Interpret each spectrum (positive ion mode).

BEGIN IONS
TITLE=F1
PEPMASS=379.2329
70.0645 295 C4H8N+
103.0531 66 C8H7+
120.0803 999 C8H10N+
129.1021 168 C6H13N2O+
215.1388 79 C10H19N2O3+ (C9H12N2O lost)
226.1550 43
305.7000 164
379.2333 423 C19H31N4O4+ (precursor)
END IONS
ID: Ion C19H31N4O4+, likely [M+H]+ of C19H30N4O4; structure open. Elutes at 5.2 min.
Possible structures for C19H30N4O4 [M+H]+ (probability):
CC(C)C(NC(=O)C(CCCN)NC(=O)C(N)Cc1ccccc1)C(=O)O (in silico) 13%
other 87%

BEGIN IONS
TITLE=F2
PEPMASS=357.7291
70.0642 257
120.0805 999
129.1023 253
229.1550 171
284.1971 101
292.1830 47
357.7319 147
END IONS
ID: Small ions: 120.0805 C8H10N+, 70.0642 C4H8N+. Formula: undetermined. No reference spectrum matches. Elutes at 5.7 min.

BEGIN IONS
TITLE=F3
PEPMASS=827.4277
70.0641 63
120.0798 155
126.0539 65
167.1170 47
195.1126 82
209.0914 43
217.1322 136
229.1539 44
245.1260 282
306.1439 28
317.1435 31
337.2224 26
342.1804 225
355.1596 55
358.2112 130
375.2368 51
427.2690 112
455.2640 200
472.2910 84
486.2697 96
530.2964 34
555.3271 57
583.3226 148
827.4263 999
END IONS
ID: Small ions: 167.1170 C9H15N2O+, 120.0798 C8H10N+. Formula: undetermined. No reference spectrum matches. Elutes at 5.0 min.

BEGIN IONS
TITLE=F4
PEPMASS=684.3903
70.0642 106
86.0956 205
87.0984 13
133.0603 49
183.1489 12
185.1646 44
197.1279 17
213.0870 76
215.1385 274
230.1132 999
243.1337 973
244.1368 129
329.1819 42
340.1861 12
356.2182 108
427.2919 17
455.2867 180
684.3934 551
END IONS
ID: Small ions: 86.0956 C5H12N+, 70.0642 C4H8N+. Formula: undetermined. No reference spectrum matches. Elutes at 4.7 min.

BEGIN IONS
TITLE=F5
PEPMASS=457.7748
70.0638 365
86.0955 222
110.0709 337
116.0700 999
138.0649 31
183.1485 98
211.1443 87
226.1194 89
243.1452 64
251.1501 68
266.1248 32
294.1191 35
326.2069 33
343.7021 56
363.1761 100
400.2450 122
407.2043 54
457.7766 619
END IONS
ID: Small ions: 116.0700 C5H10NO2+, 110.0709 C5H8N3+, 86.0955 C5H12N+. Formula: undetermined. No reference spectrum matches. Elutes at 5.3 min.

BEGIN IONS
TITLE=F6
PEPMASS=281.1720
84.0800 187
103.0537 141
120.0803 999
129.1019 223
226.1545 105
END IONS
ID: Small ions: 129.1019 C6H13N2O+, 120.0803 C8H10N+, 84.0800 C5H10N+. Formula candidates: C10H26N4O3P+ 0.38. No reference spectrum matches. Elutes at 4.3 min.

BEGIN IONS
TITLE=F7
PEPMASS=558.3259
70.0639 275 C4H8N+
72.0798 48 C4H10N+
98.0591 34
126.0545 52 C6H8NO2+
155.0802 51 C7H11N2O2+
167.1174 25
171.1484 62 C9H19N2O+
199.1436 22
217.1323 18
229.1542 80 C11H21N2O3+
263.1380 534 C14H19N2O3+
360.1909 999 C19H26N3O4+ (C10H18N2O2 lost)
530.2949 33
558.3264 86 C29H44N5O6+ (precursor)
END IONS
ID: [M+H]+ of C29H43N5O6; probably CC(C)C(N)C(=O)NC(C(=O)N1CCCC1C(=O)N1CCCC1C(=O)NC(Cc1ccccc1)C(=O)O)C(C)C or a near isomer. Likely class: Polypeptides. Elutes at 5.3 min.
Possible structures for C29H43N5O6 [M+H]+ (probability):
CC(C)C(N)C(=O)NC(C(=O)N1CCCC1C(=O)N1CCCC1C(=O)NC(Cc1ccccc1)C(=O)O)C(C)C 78%
other 22%

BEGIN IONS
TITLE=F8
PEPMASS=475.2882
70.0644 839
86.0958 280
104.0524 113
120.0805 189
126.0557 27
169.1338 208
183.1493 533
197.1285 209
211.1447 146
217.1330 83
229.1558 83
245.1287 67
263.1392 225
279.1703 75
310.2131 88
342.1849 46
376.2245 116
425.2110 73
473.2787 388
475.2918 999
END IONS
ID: Small ions: 120.0805 C8H10N+, 86.0958 C5H12N+, 70.0644 C4H8N+. Formula: undetermined. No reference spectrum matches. Elutes at 5.4 min.

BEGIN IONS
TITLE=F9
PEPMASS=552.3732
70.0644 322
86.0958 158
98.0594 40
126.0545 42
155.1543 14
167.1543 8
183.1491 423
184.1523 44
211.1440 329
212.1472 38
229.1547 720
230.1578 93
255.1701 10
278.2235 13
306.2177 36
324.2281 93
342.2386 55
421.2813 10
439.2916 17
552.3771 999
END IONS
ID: Small ions: 126.0545 C6H8NO2+, 98.0594 C5H8NO+, 86.0958 C5H12N+, 70.0644 C4H8N+. Formula: undetermined. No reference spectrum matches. Elutes at 6.2 min.

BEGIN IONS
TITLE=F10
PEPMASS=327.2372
70.0644 158 C4H8N+
86.0954 43 C5H12N+
112.0868 92 C5H10N3+
116.0700 180 C5H10NO2+
158.0927 159
327.2386 999 C16H31N4O3+ (precursor)
END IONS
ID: Ion C16H31N4O3+, likely [M+H]+ of C16H30N4O3; structure open. Likely class: Carboxylic acids and derivatives. Elutes at 6.5 min.

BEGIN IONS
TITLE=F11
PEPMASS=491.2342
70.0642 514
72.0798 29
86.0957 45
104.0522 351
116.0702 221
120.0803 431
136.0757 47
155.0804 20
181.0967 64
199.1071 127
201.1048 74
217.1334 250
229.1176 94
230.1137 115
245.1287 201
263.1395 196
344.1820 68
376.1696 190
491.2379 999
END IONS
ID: Small ions: 120.0803 C8H10N+, 116.0702 C5H10NO2+, 86.0957 C5H12N+, 70.0642 C4H8N+. Formula: undetermined. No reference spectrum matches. Elutes at 4.7 min.

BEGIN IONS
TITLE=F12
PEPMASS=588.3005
70.0641 478 C4H8N+
86.0959 30 C5H12N+
102.0547 15
110.0708 23
120.0803 104 C8H10N+
122.0707 62 C6H8N3+
166.0861 123 C9H12NO2+
169.1333 710 C9H17N2O+
181.0966 149 C9H13N2O2+
183.1489 181
197.1282 334 C10H17N2O2+
199.1078 38
209.0916 97 C10H13N2O3+
211.1444 90
217.1343 26
229.1176 28
235.1556 75 C14H21NO2+•
263.1411 472 C19H19O+
286.1765 47
298.1782 9
308.1590 8
326.1710 190
344.1811 25
374.1717 16
392.1832 45 C24H26NO4+ (C5H16N4O4 lost)
588.3030 999 C29H42N5O8+ (precursor)
END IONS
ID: Tentatively CC(C)C(NC(=O)C1CCCN1)C(=O)NC(CCC(=O)O)C(=O)N1CCCC1C(=O)NC(Cc1ccccc1)C(=O)O or a related isomer (C29H41N5O8, [M+H]+). Elutes at 4.7 min.
Possible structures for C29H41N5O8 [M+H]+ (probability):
CC(C)C(NC(=O)C1CCCN1)C(=O)NC(CCC(=O)O)C(=O)N1CCCC1C(=O)NC(Cc1ccccc1)C(=O)O 50%
other 50%

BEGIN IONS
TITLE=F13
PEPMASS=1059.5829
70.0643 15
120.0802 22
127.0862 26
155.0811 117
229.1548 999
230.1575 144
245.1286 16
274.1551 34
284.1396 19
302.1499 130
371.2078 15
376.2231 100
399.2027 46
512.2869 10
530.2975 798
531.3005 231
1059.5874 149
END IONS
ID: Composition C54H79N10O12+; not identified further. Elutes at 5.4 min.

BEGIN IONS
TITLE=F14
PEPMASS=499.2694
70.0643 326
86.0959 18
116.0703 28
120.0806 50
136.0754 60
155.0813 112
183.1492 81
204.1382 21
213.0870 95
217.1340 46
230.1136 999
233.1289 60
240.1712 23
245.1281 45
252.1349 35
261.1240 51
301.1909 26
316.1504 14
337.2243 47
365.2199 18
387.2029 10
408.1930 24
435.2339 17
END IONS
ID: Small ions: 155.0813 C7H11N2O2+, 136.0754 C8H10NO+, 120.0806 C8H10N+, 70.0643 C4H8N+. Formula: undetermined. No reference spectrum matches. Elutes at 5.7 min.

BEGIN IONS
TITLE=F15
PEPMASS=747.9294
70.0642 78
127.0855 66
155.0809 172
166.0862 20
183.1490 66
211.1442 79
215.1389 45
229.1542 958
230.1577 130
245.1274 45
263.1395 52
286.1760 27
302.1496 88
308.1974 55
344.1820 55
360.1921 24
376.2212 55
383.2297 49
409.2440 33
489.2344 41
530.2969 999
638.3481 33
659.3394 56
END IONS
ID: Small ions: 155.0809 C7H11N2O2+, 70.0642 C4H8N+. Formula: undetermined. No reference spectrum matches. Elutes at 5.2 min.

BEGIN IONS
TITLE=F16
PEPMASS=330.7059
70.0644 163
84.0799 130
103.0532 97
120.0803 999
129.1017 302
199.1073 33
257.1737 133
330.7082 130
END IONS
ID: Small ions: 129.1017 C6H13N2O+, 120.0803 C8H10N+, 103.0532 C8H7+, 84.0799 C5H10N+, 70.0644 C4H8N+. Formula: undetermined. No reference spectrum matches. Elutes at 4.9 min.

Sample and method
Organism or sample type: Burkholderia multivorans
Instrument: impact II
Medium: LB
Time: 24 h
Strain: ATCC17616
Extract: solid-phase extraction
Title: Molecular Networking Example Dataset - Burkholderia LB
